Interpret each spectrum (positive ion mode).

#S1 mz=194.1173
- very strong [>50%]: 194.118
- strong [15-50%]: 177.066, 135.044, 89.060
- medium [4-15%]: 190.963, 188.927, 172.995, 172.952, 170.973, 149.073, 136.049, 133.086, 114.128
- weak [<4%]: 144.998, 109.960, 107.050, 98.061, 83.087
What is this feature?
Ion formula C11H16NO2+; adduct and structure open. Eluted at 0.9 min.

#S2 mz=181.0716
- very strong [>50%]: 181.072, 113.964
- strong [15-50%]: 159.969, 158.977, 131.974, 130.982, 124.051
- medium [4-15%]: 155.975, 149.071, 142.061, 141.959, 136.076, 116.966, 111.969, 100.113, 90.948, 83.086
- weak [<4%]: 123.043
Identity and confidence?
Ion formula C7H9N4O2+; adduct and structure open. Much of the strong signal is not assigned to this ion. Eluted at 0.9 min.

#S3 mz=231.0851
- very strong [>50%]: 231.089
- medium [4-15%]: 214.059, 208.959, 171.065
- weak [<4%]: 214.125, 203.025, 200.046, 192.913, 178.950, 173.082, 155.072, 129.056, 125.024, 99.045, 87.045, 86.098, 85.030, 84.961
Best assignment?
Likely formula C9H12N4O2 ([M+Na]+, ion C9H12N4NaO2+). A better scan would help confirm this. Eluted at 0.9 min.
Assigned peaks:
m/z 85.030 C4H5O2+
m/z 87.045 C4H7O2+
m/z 99.045 C5H7O2+
m/z 171.065 C7H8N4Na+ (loss of C2H4O2)
m/z 200.046 C8H7N3NaO2+ (loss of CH5N)
m/z 214.059 C9H9N3NaO2+ (loss of NH3)
m/z 231.089 C9H12N4NaO2+ precursor

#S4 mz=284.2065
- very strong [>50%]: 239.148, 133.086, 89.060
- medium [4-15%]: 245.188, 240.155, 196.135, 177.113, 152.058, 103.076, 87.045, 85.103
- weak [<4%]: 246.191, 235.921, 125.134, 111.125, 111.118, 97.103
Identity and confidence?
Tentatively 3,6,9,12,15-Pentaoxaheptadecan-1-ol, CCOCCOCCOCCOCCOCCO (C12H26O6, [M+NH4]+). Likely class: Organooxygen compounds. Eluted at 0.9 min.
Ranked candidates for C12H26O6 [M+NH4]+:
3,6,9,12,15-Pentaoxaheptadecan-1-ol, CCOCCOCCOCCOCCOCCO: 53%
something else: 47%
Assigned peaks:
m/z 85.103 C6H13+
m/z 87.045 C4H7O2+
m/z 89.060 C4H9O2+
m/z 103.076 C5H11O2+
m/z 196.135 C11H18NO2+ (loss of CH12O4)
m/z 239.148 C10H23O6+ (loss of C2H7N)

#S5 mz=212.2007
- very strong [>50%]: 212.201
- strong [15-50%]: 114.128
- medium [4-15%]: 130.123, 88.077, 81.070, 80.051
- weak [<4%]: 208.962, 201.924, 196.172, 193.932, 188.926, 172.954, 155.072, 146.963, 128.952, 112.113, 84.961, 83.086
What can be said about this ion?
Likely formula C13H25NO ([M+H]+, ion C13H26NO+). Eluted at 1.0 min.
Ranked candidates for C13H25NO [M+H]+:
N-cyclohexyl-N,4-dimethylpentanamide, CC(C)CCC(=O)N(C)C1CCCCC1: 13%
something else: 87%
Assigned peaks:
m/z 80.051 C5H6N+
m/z 81.070 C6H9+
m/z 83.086 C6H11+
m/z 88.077 C4H10NO+
m/z 112.113 C7H14N+
m/z 114.128 C7H16N+ (loss of C6H10O)
m/z 130.123 C7H16NO+ (loss of C6H10)
m/z 196.172 C12H22NO+ (loss of CH4)
m/z 212.201 C13H26NO+ precursor

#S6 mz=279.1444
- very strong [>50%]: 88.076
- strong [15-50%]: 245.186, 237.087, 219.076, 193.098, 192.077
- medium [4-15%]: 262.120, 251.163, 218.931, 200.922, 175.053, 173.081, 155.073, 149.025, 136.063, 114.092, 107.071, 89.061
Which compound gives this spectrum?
Likely formula C13H18N4O3 ([M+H]+, ion C13H19N4O3+). Eluted at 1.0 min.
Assigned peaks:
m/z 88.076 C4H10NO+
m/z 107.071 C4H11O3+
m/z 114.092 C6H12NO+
m/z 149.025 C8H5O3+
m/z 175.053 C9H7N2O2+
m/z 192.077 C9H10N3O2+ (loss of C4H9NO)
m/z 193.098 C10H13N2O2+ (loss of C3H6N2O)
m/z 219.076 C11H11N2O3+ (loss of C2H8N2)
m/z 262.120 C13H16N3O3+ (loss of NH3)

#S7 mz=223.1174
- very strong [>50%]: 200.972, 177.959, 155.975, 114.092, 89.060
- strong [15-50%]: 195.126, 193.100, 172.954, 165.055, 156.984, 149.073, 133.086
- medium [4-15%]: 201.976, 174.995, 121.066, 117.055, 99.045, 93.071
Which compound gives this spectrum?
Likely formula C9H18O6 ([M+H]+, ion C9H19O6+). Much of the strong signal is not assigned to this ion. Eluted at 1.0 min.

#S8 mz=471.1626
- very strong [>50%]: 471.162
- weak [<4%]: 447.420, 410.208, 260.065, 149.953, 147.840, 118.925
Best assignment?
Ion formula C20H32KO10+; adduct and structure open. This ion alone may not settle the call. Eluted at 1.0 min.

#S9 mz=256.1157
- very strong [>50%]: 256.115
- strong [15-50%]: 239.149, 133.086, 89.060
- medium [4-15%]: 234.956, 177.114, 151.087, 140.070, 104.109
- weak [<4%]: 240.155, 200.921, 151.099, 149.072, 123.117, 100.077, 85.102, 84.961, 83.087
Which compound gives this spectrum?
Likely formula C10H19NO5 ([M+Na]+, ion C10H19NNaO5+). A better scan would help confirm this. Eluted at 1.0 min.
Assigned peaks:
m/z 89.060 C4H9O2+
m/z 104.109 C5H14NO+
m/z 123.117 C9H15+
m/z 177.114 C8H17O4+ (loss of C2H2NNaO)
m/z 256.115 C10H19NNaO5+ precursor

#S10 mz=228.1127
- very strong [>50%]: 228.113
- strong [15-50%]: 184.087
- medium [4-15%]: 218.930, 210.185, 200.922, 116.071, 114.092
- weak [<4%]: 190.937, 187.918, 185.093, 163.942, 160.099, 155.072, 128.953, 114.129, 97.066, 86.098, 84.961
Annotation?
Best ion formula, uncertain: C11H15N3NaO+. This ion alone may not settle the call. Eluted at 1.0 min.

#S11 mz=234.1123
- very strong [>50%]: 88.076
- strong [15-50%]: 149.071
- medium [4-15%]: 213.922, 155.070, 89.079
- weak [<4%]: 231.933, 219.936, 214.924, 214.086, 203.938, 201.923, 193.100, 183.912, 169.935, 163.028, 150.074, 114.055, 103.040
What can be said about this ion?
Best ion formula, uncertain: C13H16NO3+. Eluted at 1.0 min.
Assigned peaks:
m/z 88.076 C4H10NO+

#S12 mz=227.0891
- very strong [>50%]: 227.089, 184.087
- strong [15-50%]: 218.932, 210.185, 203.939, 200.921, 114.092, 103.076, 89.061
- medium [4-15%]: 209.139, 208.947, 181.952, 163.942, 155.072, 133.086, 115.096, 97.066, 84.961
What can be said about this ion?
Likely inorganic or metal-containing ion. A better scan would help confirm this. Eluted at 1.0 min.

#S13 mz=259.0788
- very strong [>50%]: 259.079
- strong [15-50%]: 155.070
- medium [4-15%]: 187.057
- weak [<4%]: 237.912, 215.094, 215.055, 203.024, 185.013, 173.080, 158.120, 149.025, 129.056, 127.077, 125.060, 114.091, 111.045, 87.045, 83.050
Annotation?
Best ion formula, uncertain: C9H16NaO7+. This ion alone may not settle the call. Eluted at 1.0 min.
Assigned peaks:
m/z 83.050 C5H7O+
m/z 87.045 C4H7O2+
m/z 111.045 C6H7O2+
m/z 127.077 C7H11O2+
m/z 187.057 C6H12NaO5+ (loss of C3H4O2)
m/z 259.079 C9H16NaO7+ precursor

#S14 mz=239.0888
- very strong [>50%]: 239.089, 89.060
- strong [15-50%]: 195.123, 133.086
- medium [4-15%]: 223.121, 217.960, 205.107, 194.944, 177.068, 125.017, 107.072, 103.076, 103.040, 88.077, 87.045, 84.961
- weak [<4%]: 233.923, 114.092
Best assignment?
Tentatively Lactone G (AA-DEG), O=C1CCCCC(=O)OCCOCCO1 (C10H16O5, [M+Na]+). This ion alone may not settle the call. Eluted at 1.0 min.
Assigned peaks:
m/z 87.045 C4H7O2+
m/z 89.060 C4H9O2+
m/z 103.040 C4H7O3+
m/z 103.076 C5H11O2+
m/z 107.072 C4H11O3+
m/z 239.089 C10H16NaO5+ precursor

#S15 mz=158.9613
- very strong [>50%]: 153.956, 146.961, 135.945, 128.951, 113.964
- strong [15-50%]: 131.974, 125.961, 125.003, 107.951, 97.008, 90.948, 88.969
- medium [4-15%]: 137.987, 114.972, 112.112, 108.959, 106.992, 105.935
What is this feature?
Likely inorganic or metal-containing ion. Eluted at 1.1 min.

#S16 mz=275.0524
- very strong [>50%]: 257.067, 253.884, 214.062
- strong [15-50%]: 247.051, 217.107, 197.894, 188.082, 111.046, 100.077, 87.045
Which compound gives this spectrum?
Fragments with one fitting formula: 111.046 C6H7O2+, 87.045 C4H7O2+. Eluted at 1.1 min.

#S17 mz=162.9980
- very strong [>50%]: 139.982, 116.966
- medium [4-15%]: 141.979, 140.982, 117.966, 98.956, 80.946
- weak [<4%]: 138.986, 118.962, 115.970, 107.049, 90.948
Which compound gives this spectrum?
Likely inorganic or metal-containing ion. Eluted at 1.1 min.

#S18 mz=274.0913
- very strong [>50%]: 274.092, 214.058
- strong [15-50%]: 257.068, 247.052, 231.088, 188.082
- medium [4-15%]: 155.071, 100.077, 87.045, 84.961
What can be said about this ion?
Likely formula C10H13N5O3 ([M+Na]+, ion C10H13N5NaO3+). This ion alone may not settle the call. Eluted at 1.1 min.
Assigned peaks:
m/z 87.045 C4H7O2+
m/z 100.077 C5H10NO+
m/z 214.058 C9H9N3NaO2+ (loss of CH4N2O)
m/z 231.088 C9H12N4NaO2+ (loss of HNCO)
m/z 257.068 C10H10N4NaO3+ (loss of NH3)
m/z 274.092 C10H13N5NaO3+ precursor

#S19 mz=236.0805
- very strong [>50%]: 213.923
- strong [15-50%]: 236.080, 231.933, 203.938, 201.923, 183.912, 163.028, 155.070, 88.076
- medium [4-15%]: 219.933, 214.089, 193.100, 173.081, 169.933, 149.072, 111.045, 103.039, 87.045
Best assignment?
Fragments with one fitting formula: 88.076 C4H10NO+, 87.045 C4H7O2+. Eluted at 1.1 min.

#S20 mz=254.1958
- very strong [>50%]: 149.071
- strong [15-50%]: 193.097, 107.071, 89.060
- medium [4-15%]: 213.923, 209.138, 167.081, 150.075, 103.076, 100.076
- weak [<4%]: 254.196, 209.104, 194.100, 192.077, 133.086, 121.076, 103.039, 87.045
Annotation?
Best ion formula, uncertain: C11H28NO5+. A better scan would help confirm this. Much of the strong signal is not assigned to this ion. Eluted at 1.2 min.

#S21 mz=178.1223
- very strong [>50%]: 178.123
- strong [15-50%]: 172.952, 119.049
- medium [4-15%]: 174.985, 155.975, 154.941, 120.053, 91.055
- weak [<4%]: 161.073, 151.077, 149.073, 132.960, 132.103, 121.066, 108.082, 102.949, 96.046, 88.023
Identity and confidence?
Ion formula C11H16NO+; adduct and structure open. Eluted at 1.2 min.

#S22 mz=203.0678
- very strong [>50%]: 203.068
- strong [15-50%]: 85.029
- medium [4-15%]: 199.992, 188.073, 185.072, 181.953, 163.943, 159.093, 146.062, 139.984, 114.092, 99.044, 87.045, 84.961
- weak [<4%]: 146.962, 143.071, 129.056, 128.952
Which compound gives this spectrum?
Fragments with one fitting formula: 87.045 C4H7O2+. Eluted at 1.2 min.

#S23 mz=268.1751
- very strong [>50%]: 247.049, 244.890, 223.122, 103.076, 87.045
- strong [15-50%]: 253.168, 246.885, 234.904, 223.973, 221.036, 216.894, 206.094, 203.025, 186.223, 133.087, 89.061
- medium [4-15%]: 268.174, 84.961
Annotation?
Likely formula C11H22O6 ([M+NH4]+, ion C11H26NO6+). Much of the strong signal is not assigned to this ion. Eluted at 1.2 min.

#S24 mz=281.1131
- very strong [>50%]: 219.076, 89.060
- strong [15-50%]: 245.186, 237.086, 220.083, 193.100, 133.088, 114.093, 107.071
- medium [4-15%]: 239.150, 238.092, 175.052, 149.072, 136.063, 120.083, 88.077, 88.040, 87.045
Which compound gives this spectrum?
Best ion formula, uncertain: C13H17N2O5+. A better scan would help confirm this. Eluted at 1.2 min.
Ranked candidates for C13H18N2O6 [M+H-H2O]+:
Cc1ccc(NC(=O)OCCO)cc1NC(=O)OCCO: 16%
something else: 84%
Assigned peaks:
m/z 87.045 C4H7O2+
m/z 88.040 C3H6NO2+
m/z 88.077 C4H10NO+
m/z 89.060 C4H9O2+
m/z 107.071 C4H11O3+
m/z 114.093 C6H12NO+
m/z 120.083 C8H10N+
m/z 149.072 C8H9N2O+
m/z 175.052 C9H7N2O2+
m/z 193.100 C10H13N2O2+ (loss of C3H4O3)
m/z 219.076 C11H11N2O3+ (loss of C2H6O2)
m/z 237.086 C11H13N2O4+ (loss of C2H4O)

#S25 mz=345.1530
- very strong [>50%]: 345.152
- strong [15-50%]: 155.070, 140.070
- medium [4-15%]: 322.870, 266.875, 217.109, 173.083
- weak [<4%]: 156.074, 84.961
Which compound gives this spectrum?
Best ion formula, uncertain: C14H26NaO8+. This ion alone may not settle the call. Eluted at 1.2 min.
Assigned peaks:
m/z 173.083 C8H13O4+
m/z 217.109 C10H17O5+
m/z 345.152 C14H26NaO8+ precursor

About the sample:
Species: Homo sapiens
Acquired on: Q Exactive
Study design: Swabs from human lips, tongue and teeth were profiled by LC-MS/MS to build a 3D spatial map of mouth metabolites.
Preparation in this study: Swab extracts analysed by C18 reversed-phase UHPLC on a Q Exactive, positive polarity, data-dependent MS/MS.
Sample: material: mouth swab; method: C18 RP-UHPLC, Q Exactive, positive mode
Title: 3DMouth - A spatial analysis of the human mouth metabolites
Keywords: Human, Swab, Mouth, Teeth
MassIVE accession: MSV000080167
